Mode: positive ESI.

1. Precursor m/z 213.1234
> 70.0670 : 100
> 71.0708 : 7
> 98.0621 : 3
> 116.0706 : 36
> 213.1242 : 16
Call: Ion formula C10H17N2O3+; adduct and structure open. This scan alone may not settle the call. Some main peaks are unassigned, so the spectrum may be mixed. Eluted at 0.3 min.

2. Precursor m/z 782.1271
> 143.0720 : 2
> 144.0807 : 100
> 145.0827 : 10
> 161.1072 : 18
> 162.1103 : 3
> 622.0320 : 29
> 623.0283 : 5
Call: By mass alone: 161.1072 C10H13N2+, 144.0807 C10H10N+. Eluted at 1.2 min.

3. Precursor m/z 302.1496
> 116.0701 : 8 (C5H10NO2+)
> 130.0650 : 19 (C9H8N+)
> 132.0818 : 33 (C9H10N+)
> 144.0798 : 13
> 159.0923 : 100 (C10H11N2+)
> 160.0966 : 10
> 170.0620 : 16
> 257.1249 : 6
> 285.1245 : 6 (C16H17N2O3+ (loss of NH3))
Call: [M+H]+ of C16H19N3O3; probably trp-pro, NC(Cc1c[nH]c2ccccc12)C(=O)N1CCCC1C(=O)O or a near isomer. Class: Carboxylic acids and derivatives. (p = 0.84). Eluted at 2.8 min.
Ranked candidates for C16H19N3O3 [M+H]+: trp-pro, NC(Cc1c[nH]c2ccccc12)C(=O)N1CCCC1C(=O)O 0.84 | none of these 0.16

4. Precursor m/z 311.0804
> 92.0494 : 6 (C6H6N+ (*c1ccc(N)cc1))
> 108.0447 : 33 (C6H6NO+)
> 109.0470 : 3
> 127.0501 : 4 (C5H7N2O2+)
> 141.0536 : 4
> 154.0611 : 9 (C6H8N3O2+ (*Nc1cc(OC)nc(OC)n1))
> 155.0689 : 8
> 156.0116 : 40 (C6H6NO2S+ (*S(=O)(=O)c1ccc(N)cc1))
> 156.0769 : 100 (C6H10N3O2+ (*Nc1cc(OC)nc(OC)n1))
> 157.0166 : 3
> 157.0479 : 3
> 157.0790 : 6
> 173.0590 : 9
> 218.0237 : 9 (C6H8N3O4S+ (*S(=O)(=O)Nc1cc(OC)nc(OC)n1))
> 230.0798 : 4
> 245.1040 : 11 (C12H13N4O2+ (loss of H2O2S))
> 311.0802 : 20 (precursor)
Call: [M+H]+ of C12H14N4O4S, probably Sulfadimethoxine, COc1cc(NS(=O)(=O)c2ccc(N)cc2)nc(OC)n1. Class: Benzene and substituted derivatives. (p = 0.79). Eluted at 3.8 min.
Ranked candidates for C12H14N4O4S [M+H]+: Sulfadimethoxine, COc1cc(NS(=O)(=O)c2ccc(N)cc2)nc(OC)n1 0.79 | sulphamoprine, COc1cc(OC)nc(NS(=O)(=O)c2ccc(N)cc2)n1 0.09 | Sulfadoxine, COc1ncnc(NS(=O)(=O)c2ccc(N)cc2)c1OC 0.05 | none of these 0.07

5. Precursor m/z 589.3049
> 343.1660 : 100 (C19H23N2O4+)
> 344.1696 : 23
> 345.1737 : 3
> 464.2200 : 6
> 465.2261 : 6
> 466.2331 : 5 (C26H32N3O5+)
> 467.2425 : 4
> 589.3019 : 11 (precursor)
Call: [M+H]+ of C33H40N4O6; best candidate, uncertain: C=CC1=C(C)C(CC2=NC(=Cc3[nH]c(CC4NC(=O)C(C)=C4CC)c(C)c3CCC(=O)O)C(CCC(=O)O)=C2C)NC1=O. Class: Tetrapyrroles and derivatives. (p = 0.59). Eluted at 4.1 min.
Ranked candidates for C33H40N4O6 [M+H]+: C=CC1=C(C)C(CC2=NC(=Cc3[nH]c(CC4NC(=O)C(C)=C4CC)c(C)c3CCC(=O)O)C(CCC(=O)O)=C2C)NC1=O 0.59 | none of these 0.41

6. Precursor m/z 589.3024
> 343.1656 : 100 (C19H23N2O4+)
> 344.1689 : 22
> 345.1713 : 3
> 464.2182 : 6 (C26H30N3O5+)
> 465.2247 : 6
> 466.2334 : 4
> 467.2396 : 3
> 589.3025 : 11 (precursor)
Call: [M+H]+ of C33H40N4O6; best candidate, uncertain: C=CC1=C(C)C(CC2=NC(=Cc3[nH]c(CC4NC(=O)C(C)=C4CC)c(C)c3CCC(=O)O)C(CCC(=O)O)=C2C)NC1=O. Class: Tetrapyrroles and derivatives. (p = 0.55). Eluted at 4.2 min.
Ranked candidates for C33H40N4O6 [M+H]+: C=CC1=C(C)C(CC2=NC(=Cc3[nH]c(CC4NC(=O)C(C)=C4CC)c(C)c3CCC(=O)O)C(CCC(=O)O)=C2C)NC1=O 0.55 | none of these 0.45

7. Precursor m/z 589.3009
> 343.1657 : 100 (C19H23N2O4+)
> 344.1700 : 33
> 345.1674 : 4
> 464.2184 : 8 (C26H30N3O5+)
> 467.2305 : 4
> 589.3003 : 14 (precursor)
Call: [M+H]+ of C33H40N4O6; best candidate, uncertain: C=CC1=C(C)C(CC2=NC(=Cc3[nH]c(CC4NC(=O)C(C)=C4CC)c(C)c3CCC(=O)O)C(CCC(=O)O)=C2C)NC1=O. Class: Tetrapyrroles and derivatives. (p = 0.51). Eluted at 4.2 min.
Ranked candidates for C33H40N4O6 [M+H]+: C=CC1=C(C)C(CC2=NC(=Cc3[nH]c(CC4NC(=O)C(C)=C4CC)c(C)c3CCC(=O)O)C(CCC(=O)O)=C2C)NC1=O 0.51 | none of these 0.49

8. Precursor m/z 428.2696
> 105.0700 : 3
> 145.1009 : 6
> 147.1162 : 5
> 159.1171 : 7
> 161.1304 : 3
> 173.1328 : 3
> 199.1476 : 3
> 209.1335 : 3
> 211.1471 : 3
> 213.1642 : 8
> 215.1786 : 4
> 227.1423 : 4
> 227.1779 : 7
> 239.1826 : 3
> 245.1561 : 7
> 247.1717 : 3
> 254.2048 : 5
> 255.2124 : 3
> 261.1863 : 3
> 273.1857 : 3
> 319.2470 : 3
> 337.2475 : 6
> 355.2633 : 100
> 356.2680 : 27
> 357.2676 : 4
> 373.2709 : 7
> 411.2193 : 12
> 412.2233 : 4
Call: By mass alone: 159.1171 C12H15+, 147.1162 C11H15+, 145.1009 C11H13+. Eluted at 5.2 min.

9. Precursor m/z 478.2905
> 306.2783 : 100 (C20H36NO+)
> 307.2806 : 34
> 308.2894 : 5
> 413.2407 : 6
> 431.2442 : 15 (C21H38NO6P+•)
> 432.2525 : 5 (C21H39NO6P+ (loss of C2H6O))
> 449.2555 : 44
> 450.2609 : 13
> 467.2707 : 7
Call: [M+H]+ of C23H44NO7P; a weak lead is GP-NAE 18:2, CCCCCC=CCC=CCCCCCCCC(=O)NCCOP(=O)(O)OCC(O)CO or something close to it. Class: Glycerophospholipids. This scan alone may not settle the call. (p = 0.56). Eluted at 6.0 min.
Ranked candidates for C23H44NO7P [M+H]+: GP-NAE 18:2, CCCCCC=CCC=CCCCCCCCC(=O)NCCOP(=O)(O)OCC(O)CO 0.56 | CCCCCC=CCC=CCCCCCCCC(=O)C(CN)OP(=O)(O)OCC(O)CO 0.05 | none of these 0.39

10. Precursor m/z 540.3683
> 120.0814 : 45 (C8H10N+ phenylalanine immonium)
> 135.1181 : 4
> 147.1165 : 6 (C11H15+)
> 149.1336 : 4
> 161.1343 : 8
> 163.1092 : 4
> 166.0861 : 100 (C9H12NO2+ (*NC(Cc1ccccc1)C(=O)O))
> 167.0905 : 8
> 173.1318 : 6 (C13H17+)
> 175.1479 : 11 (C13H19+)
> 177.1257 : 5
> 189.1251 : 4
> 189.1684 : 4
> 201.1653 : 5
> 213.1692 : 6
> 215.1800 : 7 (C16H23+)
> 229.1582 : 7 (C16H21O+)
> 248.1275 : 8 (C14H18NO3+ (*C(C)CCC(=O)NC(Cc1ccccc1)C(=O)O))
> 254.2007 : 6
> 265.1906 : 5
> 321.2561 : 20
> 322.2624 : 6
> 339.2671 : 33 (C24H35O+)
> 340.2702 : 7
> 342.2075 : 4
> 504.3483 : 53 (C33H46NO3+ (loss of 2 H2O))
> 505.3531 : 18
> 506.3528 : 6
Call: [M+H]+ of C33H49NO5, probably Phe-DCA, CC(CCC(=O)NC(Cc1ccccc1)C(=O)O)C1CCC2C3CCC4CC(O)CCC4(C)C3CC(O)C12C. (p = 0.71). Eluted at 6.1 min.
Ranked candidates for C33H49NO5 [M+H]+: Phe-DCA, CC(CCC(=O)NC(Cc1ccccc1)C(=O)O)C1CCC2C3CCC4CC(O)CCC4(C)C3CC(O)C12C 0.71 | Phenylalanine conjugated chenodeoxycholic acid, CC(CCC(=O)NC(Cc1ccccc1)C(=O)O)C1CCC2C3C(O)CC4CC(O)CCC4(C)C3CCC12C 0.04 | none of these 0.25

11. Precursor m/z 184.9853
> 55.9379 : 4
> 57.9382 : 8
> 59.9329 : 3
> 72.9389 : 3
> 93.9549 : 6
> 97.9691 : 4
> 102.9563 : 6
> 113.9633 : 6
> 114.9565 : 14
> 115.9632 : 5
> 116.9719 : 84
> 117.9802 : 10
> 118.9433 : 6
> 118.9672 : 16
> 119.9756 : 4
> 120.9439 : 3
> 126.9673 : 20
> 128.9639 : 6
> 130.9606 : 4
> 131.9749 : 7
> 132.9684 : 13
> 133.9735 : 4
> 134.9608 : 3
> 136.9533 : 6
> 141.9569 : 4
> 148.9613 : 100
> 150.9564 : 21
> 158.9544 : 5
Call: Likely inorganic or metal-containing ion. (p = 0.80). Eluted at 12.2 min.

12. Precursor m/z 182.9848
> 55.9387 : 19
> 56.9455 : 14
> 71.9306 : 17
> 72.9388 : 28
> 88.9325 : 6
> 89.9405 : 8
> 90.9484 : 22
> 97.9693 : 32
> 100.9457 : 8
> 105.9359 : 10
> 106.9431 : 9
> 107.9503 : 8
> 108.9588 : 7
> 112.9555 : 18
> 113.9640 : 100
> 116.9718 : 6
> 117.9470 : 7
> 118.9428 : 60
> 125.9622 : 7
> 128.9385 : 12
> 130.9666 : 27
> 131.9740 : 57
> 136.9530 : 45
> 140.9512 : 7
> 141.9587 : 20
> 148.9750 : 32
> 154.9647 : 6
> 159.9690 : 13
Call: Likely inorganic or metal-containing ion. (p = 0.80). Eluted at 12.5 min.

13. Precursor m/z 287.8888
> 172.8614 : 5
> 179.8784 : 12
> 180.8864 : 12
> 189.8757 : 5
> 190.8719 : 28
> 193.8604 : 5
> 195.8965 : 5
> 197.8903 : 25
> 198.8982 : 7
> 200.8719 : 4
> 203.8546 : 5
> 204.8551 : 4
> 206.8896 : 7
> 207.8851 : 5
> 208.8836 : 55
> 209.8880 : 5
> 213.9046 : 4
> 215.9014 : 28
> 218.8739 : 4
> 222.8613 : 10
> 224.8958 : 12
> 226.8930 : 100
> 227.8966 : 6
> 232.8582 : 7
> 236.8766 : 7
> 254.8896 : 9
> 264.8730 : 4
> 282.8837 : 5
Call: Likely inorganic or metal-containing ion. (p = 0.80). Eluted at 12.5 min.

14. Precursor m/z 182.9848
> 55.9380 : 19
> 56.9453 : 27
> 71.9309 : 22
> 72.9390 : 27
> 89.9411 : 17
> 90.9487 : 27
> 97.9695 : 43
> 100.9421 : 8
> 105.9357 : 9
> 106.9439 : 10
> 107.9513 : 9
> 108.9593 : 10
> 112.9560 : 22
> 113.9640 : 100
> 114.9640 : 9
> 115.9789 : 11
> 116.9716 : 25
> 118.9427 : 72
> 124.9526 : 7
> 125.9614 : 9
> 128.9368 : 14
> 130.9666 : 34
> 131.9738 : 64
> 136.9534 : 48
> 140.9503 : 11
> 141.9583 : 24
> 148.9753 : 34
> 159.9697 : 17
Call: Likely inorganic or metal-containing ion. (p = 0.80). Eluted at 12.5 min.

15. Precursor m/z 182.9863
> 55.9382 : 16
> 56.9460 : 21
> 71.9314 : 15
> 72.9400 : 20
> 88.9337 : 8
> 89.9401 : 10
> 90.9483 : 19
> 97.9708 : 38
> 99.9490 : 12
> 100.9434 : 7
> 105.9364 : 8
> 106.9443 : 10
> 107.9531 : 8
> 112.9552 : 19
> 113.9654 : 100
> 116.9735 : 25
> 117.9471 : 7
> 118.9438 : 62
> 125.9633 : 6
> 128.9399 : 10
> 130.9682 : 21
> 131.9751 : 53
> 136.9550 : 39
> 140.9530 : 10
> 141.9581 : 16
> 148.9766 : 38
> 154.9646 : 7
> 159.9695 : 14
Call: Likely inorganic or metal-containing ion. (p = 0.80). Eluted at 12.5 min.

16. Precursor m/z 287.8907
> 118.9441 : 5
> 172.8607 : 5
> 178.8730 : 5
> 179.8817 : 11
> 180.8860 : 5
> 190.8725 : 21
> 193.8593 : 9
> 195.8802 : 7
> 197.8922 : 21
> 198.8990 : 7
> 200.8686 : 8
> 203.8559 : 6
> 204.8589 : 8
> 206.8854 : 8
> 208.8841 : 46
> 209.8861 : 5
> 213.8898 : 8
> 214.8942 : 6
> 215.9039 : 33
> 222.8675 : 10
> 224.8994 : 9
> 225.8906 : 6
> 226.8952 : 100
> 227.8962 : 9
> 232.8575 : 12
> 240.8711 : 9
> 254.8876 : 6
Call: Likely inorganic or metal-containing ion. (p = 0.80). Eluted at 12.5 min.

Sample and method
Source: Homo sapiens
Instrument: impact
Run details: clinical group: Crohn's disease; treatment: surgery (ileocolonic resection or colectomy); material: feces
Study: SEED Grants - IBD Fecal
Keywords: GNPS, IBD, Fecal, Metabolomics
Repository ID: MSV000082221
